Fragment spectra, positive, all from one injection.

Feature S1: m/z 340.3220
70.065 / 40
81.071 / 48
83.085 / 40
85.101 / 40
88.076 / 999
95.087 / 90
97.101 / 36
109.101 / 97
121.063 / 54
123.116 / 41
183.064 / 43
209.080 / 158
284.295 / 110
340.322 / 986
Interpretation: Ion C21H42NO2+, likely [M+H]+ of C21H41NO2; structure open. (p = 0.78). RT = 547 s.
Ranked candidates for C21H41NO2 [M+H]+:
  1-morpholin-4-ylheptadecan-1-one, CCCCCCCCCCCCCCCCC(=O)N1CCOCC1: 0.28
  something else: 0.72
Peak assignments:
  340.322: C21H42NO2+ precursor
  284.295: C18H38NO+ (loss of C3H4O)
  123.116: C9H15+
  109.101: C8H13+
  95.087: C7H11+
  88.076: C4H10NO+
  85.101: C6H13+
  81.071: C6H9+
  70.065: C4H8N+

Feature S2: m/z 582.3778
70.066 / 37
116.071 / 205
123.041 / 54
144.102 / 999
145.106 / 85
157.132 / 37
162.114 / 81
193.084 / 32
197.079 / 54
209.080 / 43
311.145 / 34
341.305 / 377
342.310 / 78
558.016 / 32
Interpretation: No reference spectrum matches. Formula: undetermined. By mass alone: 144.102 C7H14NO2+, 116.071 C5H10NO2+. RT = 486 s

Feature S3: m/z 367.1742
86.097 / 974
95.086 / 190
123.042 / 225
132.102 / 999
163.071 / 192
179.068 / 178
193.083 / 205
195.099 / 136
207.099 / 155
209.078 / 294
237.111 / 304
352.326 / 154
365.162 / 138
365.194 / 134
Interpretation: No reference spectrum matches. Formula: undetermined. By mass alone: 95.086 C7H11+, 86.097 C5H12N+. Commonly read as 86.097 (leucine or isoleucine immonium), though other structures fit. RT = 526 s

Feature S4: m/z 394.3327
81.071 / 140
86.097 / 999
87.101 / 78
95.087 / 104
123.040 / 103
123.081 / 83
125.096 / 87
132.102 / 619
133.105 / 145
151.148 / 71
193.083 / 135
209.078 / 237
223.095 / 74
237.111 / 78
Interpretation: Likely the lipid FA 18:2 amide of leucine (C24H43NO3, [M+H]+). (p = 0.76). RT = 513 s.
Peak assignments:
  151.148: C11H19+
  132.102: C6H14NO2+
  125.096: C8H13O+
  123.081: C8H11O+
  86.097: C5H12N+

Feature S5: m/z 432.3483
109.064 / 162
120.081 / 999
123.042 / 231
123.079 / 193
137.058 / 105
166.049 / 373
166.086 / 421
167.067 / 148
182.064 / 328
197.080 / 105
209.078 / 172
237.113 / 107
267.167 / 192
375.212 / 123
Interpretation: Composition C27H46NO3+; not identified further. RT = 562 s

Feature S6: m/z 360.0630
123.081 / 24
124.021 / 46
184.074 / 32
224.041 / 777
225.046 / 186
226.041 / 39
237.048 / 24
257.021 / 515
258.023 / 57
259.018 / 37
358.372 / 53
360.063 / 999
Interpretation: Ion formula probably C20H14N3S2+. (p = 0.58). RT = 481 s.
Peak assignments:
  360.063: C20H14N3S2+ precursor
  257.021: C13H9N2S2+
  224.041: C13H8N2S+•
  124.021: C6H6NS+

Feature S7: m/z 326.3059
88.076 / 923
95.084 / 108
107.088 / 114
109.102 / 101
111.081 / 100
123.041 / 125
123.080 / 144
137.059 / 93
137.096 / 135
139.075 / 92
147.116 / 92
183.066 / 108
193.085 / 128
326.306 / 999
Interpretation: Composition C20H40NO2+; not identified further. This scan alone may not settle the call. (p = 0.98). RT = 530 s.
Peak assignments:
  326.306: C20H40NO2+ precursor
  139.075: C8H11O2+
  137.096: C9H13O+
  123.080: C8H11O+
  111.081: C7H11O+
  109.102: C8H13+
  88.076: C4H10NO+

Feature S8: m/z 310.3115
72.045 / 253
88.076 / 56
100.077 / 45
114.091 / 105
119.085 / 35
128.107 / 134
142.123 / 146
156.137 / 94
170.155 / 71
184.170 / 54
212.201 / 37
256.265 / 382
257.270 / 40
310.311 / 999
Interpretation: Ion formula probably C20H40NO+. (p = 0.85). RT = 553 s.
Ranked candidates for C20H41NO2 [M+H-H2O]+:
  (2-amino-2-methylpropyl) hexadecanoate, CCCCCCCCCCCCCCCC(=O)OCC(C)(C)N: 0.30
  12-hydroxy-N,N-dimethyloctadecanamide, CCCCCCC(O)CCCCCCCCCCC(=O)N(C)C: 0.04
  something else: 0.66
Peak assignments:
  310.311: C20H40NO+ precursor
  256.265: C16H34NO+ (loss of C4H6)
  212.201: C13H26NO+ (loss of C7H14)
  184.170: C11H22NO+
  170.155: C10H20NO+
  142.123: C8H16NO+
  128.107: C7H14NO+
  119.085: C9H11+
  114.091: C6H12NO+
  88.076: C4H10NO+
  72.045: C3H6NO+

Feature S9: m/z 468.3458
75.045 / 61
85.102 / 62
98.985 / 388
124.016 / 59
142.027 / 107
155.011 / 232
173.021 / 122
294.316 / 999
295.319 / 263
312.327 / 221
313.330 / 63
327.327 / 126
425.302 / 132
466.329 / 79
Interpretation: Likely the lipid LPE O-18:0 (C23H50NO6P, [M+H]+). (p = 0.83). RT = 465 s.
Peak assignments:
  425.302: C21H46O6P+ (loss of C2H5N)
  327.327: C21H43O2+
  312.327: C20H42NO+
  294.316: C20H40N+
  173.021: C3H10O6P+
  155.011: C3H8O5P+
  142.027: C2H9NO4P+
  124.016: C2H7NO3P+
  98.985: H4O4P+
  85.102: C6H13+
  75.045: C3H7O2+

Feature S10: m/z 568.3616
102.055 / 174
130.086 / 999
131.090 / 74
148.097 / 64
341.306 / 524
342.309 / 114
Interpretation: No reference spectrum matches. Tentative formulas, best first: C27H55NO9P+, score 0.75. The first would be C27H54NO9P as [M+H]+. Under C27H55NO9P+: peaks explained: 341.306 C21H41O3+, 148.097 C6H14NO3+, 130.086 C6H12NO2+, 102.055 C4H8NO2+. RT = 476 s

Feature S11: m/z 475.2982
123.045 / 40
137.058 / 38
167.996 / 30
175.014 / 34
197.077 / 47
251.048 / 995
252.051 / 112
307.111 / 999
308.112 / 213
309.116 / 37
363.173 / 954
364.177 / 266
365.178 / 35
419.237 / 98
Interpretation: Ion C28H44O4P+, likely [M+H]+ of C28H43O4P; structure open. Class: Organic phosphoric acids and derivatives. (p = 0.89). RT = 498 s.
Ranked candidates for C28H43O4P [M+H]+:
  bis(2,4-ditert-butylphenyl) hydrogen phosphate, CC(C)(C)c1ccc(OP(=O)(O)Oc2ccc(C(C)(C)C)cc2C(C)(C)C)c(C(C)(C)C)c1: 0.30
  bis(2,6-ditert-butylphenyl) hydrogen phosphate, CC(C)(C)c1cccc(C(C)(C)C)c1OP(=O)(O)Oc1c(C(C)(C)C)cccc1C(C)(C)C: 0.07
  CC(C)(C)CC(C)(C)c1ccc(OP(=O)(O)Oc2ccc(C(C)(C)CC(C)(C)C)cc2)cc1: 0.04
  bis(3,5-ditert-butylphenyl) hydrogen phosphate, CC(C)(C)c1cc(OP(=O)(O)Oc2cc(C(C)(C)C)cc(C(C)(C)C)c2)cc(C(C)(C)C)c1: 0.03
  something else: 0.56
Peak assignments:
  419.237: C24H36O4P+ (loss of C4H8)
  363.173: C20H28O4P+
  307.111: C16H20O4P+
  251.048: C12H12O4P+

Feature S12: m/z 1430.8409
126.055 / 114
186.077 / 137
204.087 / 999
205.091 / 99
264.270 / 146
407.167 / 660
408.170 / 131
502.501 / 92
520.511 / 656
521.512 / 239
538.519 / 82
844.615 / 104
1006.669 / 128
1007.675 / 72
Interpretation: Tentatively i-Forssman d18:1/16:0, CCCCCCCCCCCCCC=CC(O)C(COC1OC(CO)C(OC2OC(CO)C(O)C(OC3OC(CO)C(O)C(OC4OC(CO)C(O)C(OC5OC(CO)C(O)C(O)C5NC(C)=O)C4NC(C)=O)C3O)C2O)C(O)C1O)NC(=O)CCCCCCCCCCCCCCC or a related isomer (C68H123N3O28, [M+H]+). (p = 0.53). RT = 553 s.
Ranked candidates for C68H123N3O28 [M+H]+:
  Forssman d18:1/16:0, CCCCCCCCCCCCCC=CC(O)C(COC1OC(CO)C(OC2OC(CO)C(OC3OC(CO)C(O)C(OC4OC(CO)C(O)C(OC5OC(CO)C(O)C(O)C5NC(C)=O)C4NC(C)=O)C3O)C(O)C2O)C(O)C1O)NC(=O)CCCCCCCCCCCCCCC: 0.19
  i-Forssman d18:1/16:0, CCCCCCCCCCCCCC=CC(O)C(COC1OC(CO)C(OC2OC(CO)C(O)C(OC3OC(CO)C(O)C(OC4OC(CO)C(O)C(OC5OC(CO)C(O)C(O)C5NC(C)=O)C4NC(C)=O)C3O)C2O)C(O)C1O)NC(=O)CCCCCCCCCCCCCCC: 0.17
  CCCCCCCCCCCCCC=CC(O)C(COC1OC(CO)C(OC2OC(CO)C(OC3OC(CO)C(O)C(OC4OC(COC5OC(CO)C(O)C(O)C5NC(C)=O)C(O)C(O)C4NC(C)=O)C3O)C(O)C2O)C(O)C1O)NC(=O)CCCCCCCCCCCCCCC: 0.04
  something else: 0.60
Peak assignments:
  1006.669: C52H96NO17+
  407.167: C16H27N2O10+
  204.087: C8H14NO5+
  186.077: C8H12NO4+
  126.055: C6H8NO2+

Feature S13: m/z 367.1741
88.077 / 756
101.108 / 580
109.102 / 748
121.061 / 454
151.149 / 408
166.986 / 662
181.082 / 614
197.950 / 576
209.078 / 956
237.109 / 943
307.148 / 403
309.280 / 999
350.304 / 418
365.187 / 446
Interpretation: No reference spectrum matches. Formula: undetermined. By mass alone: 109.102 C8H13+, 101.108 C5H13N2+. RT = 484 s

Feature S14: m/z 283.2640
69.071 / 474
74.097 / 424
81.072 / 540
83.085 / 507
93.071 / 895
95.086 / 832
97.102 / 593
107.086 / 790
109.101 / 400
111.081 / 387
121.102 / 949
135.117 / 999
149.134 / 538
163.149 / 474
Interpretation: Ion C18H35O2+, likely [M+H]+ of C18H34O2; structure open. (p = 0.84). RT = 537 s.
Peak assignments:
  135.117: C10H15+
  121.102: C9H13+
  111.081: C7H11O+
  109.101: C8H13+
  107.086: C8H11+
  97.102: C7H13+
  95.086: C7H11+
  93.071: C7H9+
  83.085: C6H11+
  69.071: C5H9+

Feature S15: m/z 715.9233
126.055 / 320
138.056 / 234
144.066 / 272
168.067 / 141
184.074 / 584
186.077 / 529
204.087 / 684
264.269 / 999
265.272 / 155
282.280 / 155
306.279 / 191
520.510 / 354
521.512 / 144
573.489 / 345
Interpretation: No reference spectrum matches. Formula: undetermined. By mass alone: 144.066 C6H10NO3+, 138.056 C7H8NO2+, 126.055 C6H8NO2+. RT = 553 s

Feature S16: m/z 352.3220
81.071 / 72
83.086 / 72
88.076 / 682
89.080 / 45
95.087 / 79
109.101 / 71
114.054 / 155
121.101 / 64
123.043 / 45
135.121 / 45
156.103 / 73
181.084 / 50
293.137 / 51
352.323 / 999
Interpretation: Tentatively 1-morpholin-4-yloctadec-9-en-1-one, CCCCCCCCC=CCCCCCCCC(=O)N1CCOCC1 or a related isomer (C22H41NO2, [M+H]+). (p = 0.69). RT = 541 s.
Ranked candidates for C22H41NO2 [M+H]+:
  1-morpholin-4-yloctadec-9-en-1-one, CCCCCCCCC=CCCCCCCCC(=O)N1CCOCC1: 0.69
  something else: 0.31
Peak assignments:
  352.323: C22H42NO2+ precursor
  156.103: C8H14NO2+
  121.101: C9H13+
  114.054: C5H8NO2+
  109.101: C8H13+
  88.076: C4H10NO+
  83.086: C6H11+
  81.071: C6H9+

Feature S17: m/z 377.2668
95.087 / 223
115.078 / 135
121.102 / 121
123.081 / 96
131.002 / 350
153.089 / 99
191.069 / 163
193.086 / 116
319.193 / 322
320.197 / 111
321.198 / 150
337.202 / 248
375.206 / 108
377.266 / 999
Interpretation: Composition C21H38NaO4+; not identified further. This ion alone may not settle the call. RT = 486 s

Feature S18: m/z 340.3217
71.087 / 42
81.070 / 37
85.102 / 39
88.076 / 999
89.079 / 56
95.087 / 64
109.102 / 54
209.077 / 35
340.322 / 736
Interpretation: Ion C21H42NO2+, likely [M+H]+ of C21H41NO2; structure open. (p = 0.80). RT = 556 s.
Ranked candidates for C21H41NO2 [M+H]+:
  1-morpholin-4-ylheptadecan-1-one, CCCCCCCCCCCCCCCCC(=O)N1CCOCC1: 0.28
  something else: 0.72
Peak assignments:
  340.322: C21H42NO2+ precursor
  109.102: C8H13+
  95.087: C7H11+
  88.076: C4H10NO+
  71.087: C5H11+

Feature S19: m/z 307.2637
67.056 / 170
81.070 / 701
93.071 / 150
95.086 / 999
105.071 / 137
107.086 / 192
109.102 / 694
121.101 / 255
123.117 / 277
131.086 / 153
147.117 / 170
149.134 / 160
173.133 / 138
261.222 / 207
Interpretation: Ion C20H35O2+, likely [M+H]+ of C20H34O2; structure open. Class: Fatty Acyls. (p = 0.95). RT = 561 s.
Peak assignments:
  261.222: C18H29O+ (loss of C2H6O)
  147.117: C11H15+
  131.086: C10H11+
  123.117: C9H15+
  121.101: C9H13+
  109.102: C8H13+
  107.086: C8H11+
  105.071: C8H9+
  95.086: C7H11+
  93.071: C7H9+
  81.070: C6H9+

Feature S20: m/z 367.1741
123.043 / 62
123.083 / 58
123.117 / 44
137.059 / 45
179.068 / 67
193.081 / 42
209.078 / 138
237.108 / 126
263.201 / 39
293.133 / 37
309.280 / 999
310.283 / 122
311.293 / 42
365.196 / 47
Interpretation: Ion formula probably C17H28NaO7+. The call may need more than this one scan. Much of the strong signal is not assigned to this ion. RT = 493 s

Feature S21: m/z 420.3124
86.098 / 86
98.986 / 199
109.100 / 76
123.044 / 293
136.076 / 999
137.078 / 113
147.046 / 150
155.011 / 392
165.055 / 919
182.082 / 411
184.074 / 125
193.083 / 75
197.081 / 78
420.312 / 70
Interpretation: Likely Tyr-C16:0, CCCCCCCCCCCCCCCC(=O)NC(Cc1ccc(O)cc1)C(=O)O or a close isomer (C25H41NO4, [M+H]+). Class: Carboxylic acids and derivatives. (p = 0.75). RT = 483 s.
Ranked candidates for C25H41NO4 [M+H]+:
  Tyr-C16:0, CCCCCCCCCCCCCCCC(=O)NC(Cc1ccc(O)cc1)C(=O)O: 0.75
  something else: 0.25
Peak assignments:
  420.312: C25H42NO4+ precursor
  197.081: C10H13O4+
  184.074: C9H12O4+•
  182.082: C9H12NO3+
  165.055: C9H9O3+
  136.076: C8H10NO+

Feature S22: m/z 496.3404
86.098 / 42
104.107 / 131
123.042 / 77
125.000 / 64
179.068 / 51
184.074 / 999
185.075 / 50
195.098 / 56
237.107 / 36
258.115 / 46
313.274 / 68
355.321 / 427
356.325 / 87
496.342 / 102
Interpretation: Composition C24H51NO7P+; not identified further. Class: Glycerophospholipids. This scan alone may not settle the call. (p = 0.97). RT = 475 s.
Peak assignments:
  496.342: C24H51NO7P+ precursor
  355.321: C22H43O3+
  313.274: C19H37O3+
  184.074: C5H15NO4P+
  125.000: C2H6O4P+
  104.107: C5H14NO+

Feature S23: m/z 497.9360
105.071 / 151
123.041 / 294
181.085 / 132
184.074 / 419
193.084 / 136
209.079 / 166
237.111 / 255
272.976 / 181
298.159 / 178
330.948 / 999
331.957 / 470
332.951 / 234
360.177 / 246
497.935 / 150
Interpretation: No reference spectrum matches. Formula: undetermined. RT = 541 s

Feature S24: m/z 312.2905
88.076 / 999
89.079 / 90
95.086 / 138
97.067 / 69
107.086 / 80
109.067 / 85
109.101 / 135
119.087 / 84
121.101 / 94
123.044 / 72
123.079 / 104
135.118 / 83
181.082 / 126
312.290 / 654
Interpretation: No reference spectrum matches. Tentative formulas, best first: C19H38NO2+, score 0.76. The first would be C19H37NO2 as [M+H]+. Under C19H38NO2+: fragment formulas: 135.118 C10H15+, 121.101 C9H13+, 109.101 C8H13+, 107.086 C8H11+, 95.086 C7H11+, 88.076 C4H10NO+. RT = 509 s

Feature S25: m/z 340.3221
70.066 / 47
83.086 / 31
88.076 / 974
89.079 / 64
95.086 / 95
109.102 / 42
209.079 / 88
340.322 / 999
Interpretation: Ion C21H42NO2+, likely [M+H]+ of C21H41NO2; structure open. (p = 0.79). RT = 549 s.
Ranked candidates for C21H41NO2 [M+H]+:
  1-morpholin-4-ylheptadecan-1-one, CCCCCCCCCCCCCCCCC(=O)N1CCOCC1: 0.28
  something else: 0.72
Peak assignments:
  340.322: C21H42NO2+ precursor
  109.102: C8H13+
  95.086: C7H11+
  88.076: C4H10NO+
  70.066: C4H8N+

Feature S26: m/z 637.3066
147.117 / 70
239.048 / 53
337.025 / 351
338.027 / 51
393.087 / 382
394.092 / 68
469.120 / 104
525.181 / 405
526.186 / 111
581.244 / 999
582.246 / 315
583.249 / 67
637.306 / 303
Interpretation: Ion formula probably C33H51O8P2+. (p = 0.58). RT = 523 s.
Ranked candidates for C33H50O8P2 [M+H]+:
  CC(C)(C)c1ccc(OP2(=O)OCC3(CO2)COP(=O)(Oc2ccc(C(C)(C)C)cc2C(C)(C)C)OC3)c(C(C)(C)C)c1: 0.47
  something else: 0.53
Peak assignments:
  637.306: C33H51O8P2+ precursor
  581.244: C29H43O8P2+ (loss of C4H8)
  525.181: C25H35O8P2+
  469.120: C21H27O8P2+
  393.087: C15H23O8P2+
  337.025: C11H15O8P2+
  239.048: C11H12O4P+
  147.117: C11H15+

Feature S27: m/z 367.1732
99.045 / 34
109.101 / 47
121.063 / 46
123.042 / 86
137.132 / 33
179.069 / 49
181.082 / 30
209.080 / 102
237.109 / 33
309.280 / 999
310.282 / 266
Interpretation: Ion formula probably C17H28NaO7+. The call may need more than this one scan. Much of the strong signal is not assigned to this ion. RT = 492 s

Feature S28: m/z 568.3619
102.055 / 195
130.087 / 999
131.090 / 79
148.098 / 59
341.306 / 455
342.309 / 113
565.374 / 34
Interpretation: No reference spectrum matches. Formula: undetermined. By mass alone: 130.087 C6H12NO2+, 102.055 C4H8NO2+. RT = 478 s

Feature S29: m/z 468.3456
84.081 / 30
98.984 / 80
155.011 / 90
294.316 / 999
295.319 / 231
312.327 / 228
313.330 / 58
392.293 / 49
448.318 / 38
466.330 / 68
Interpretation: Likely the lipid LPE O-18:0 (C23H50NO6P, [M+H]+). (p = 0.89). RT = 466 s.
Peak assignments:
  392.293: C20H43NO4P+ (loss of C3H8O2)
  312.327: C20H42NO+
  294.316: C20H40N+
  155.011: C3H8O5P+
  98.984: H4O4P+

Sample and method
Source given for the study: food metagenome
MS platform: maXis
Preparation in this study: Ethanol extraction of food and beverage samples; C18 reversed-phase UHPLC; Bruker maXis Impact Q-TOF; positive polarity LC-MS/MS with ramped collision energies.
Extract: ethanol
Material: food and beverage
Method: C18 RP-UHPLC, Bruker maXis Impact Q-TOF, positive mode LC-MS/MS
Dataset: Global Foodomics dataset 3500
